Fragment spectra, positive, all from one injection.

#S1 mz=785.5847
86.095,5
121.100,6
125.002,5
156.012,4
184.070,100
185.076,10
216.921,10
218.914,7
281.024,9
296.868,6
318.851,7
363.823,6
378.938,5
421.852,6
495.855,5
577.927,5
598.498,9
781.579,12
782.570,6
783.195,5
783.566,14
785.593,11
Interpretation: Ion formula probably C43H82N2O8P+. Observed at 7.4 min.

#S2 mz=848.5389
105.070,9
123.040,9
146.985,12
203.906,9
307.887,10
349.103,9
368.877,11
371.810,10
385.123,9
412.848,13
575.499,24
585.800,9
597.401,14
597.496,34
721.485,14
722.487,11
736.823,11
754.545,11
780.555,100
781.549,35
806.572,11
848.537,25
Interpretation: Ion formula probably C45H80NNaO10P+. This ion alone may not settle the call. Observed at 7.4 min.

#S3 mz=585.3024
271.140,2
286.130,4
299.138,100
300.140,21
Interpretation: Ranked ion formulas (unconfirmed): C26H50O12P+ (95% of fragment height). Observed at 5.8 min.

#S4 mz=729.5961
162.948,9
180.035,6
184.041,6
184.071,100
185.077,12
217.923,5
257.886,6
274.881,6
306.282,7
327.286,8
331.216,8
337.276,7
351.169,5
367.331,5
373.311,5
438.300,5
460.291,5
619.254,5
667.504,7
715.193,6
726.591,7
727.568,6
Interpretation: A weak lead: SM 36:2;O2, C41H81N2O6P, [M+H]+. A better scan would help confirm this. Confidence 0.52. Observed at 5.3 min.
Assigned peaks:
184.071 = C5H15NO4P+
327.286 = C20H39O3+
373.311 = C25H41O2+
438.300 = C21H45NO6P+

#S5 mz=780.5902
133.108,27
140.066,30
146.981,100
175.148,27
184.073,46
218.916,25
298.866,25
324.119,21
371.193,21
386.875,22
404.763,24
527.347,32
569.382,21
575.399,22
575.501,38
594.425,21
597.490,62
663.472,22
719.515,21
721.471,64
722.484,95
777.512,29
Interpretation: Ion formula probably C43H84NNaO7P+. This ion alone may not settle the call. Observed at 7.2 min.

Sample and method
Organism: Homo sapiens
Acquired on: maXis
Study design: Pilot drug metabolism study in healthy human volunteers who received drugs used for CYP phenotype measurement. Urine, fecal and skin samples were collected and analysed by LC-MS, with blood samples at timed points after dosing.
Dataset: DrugMetabolism
Keywords: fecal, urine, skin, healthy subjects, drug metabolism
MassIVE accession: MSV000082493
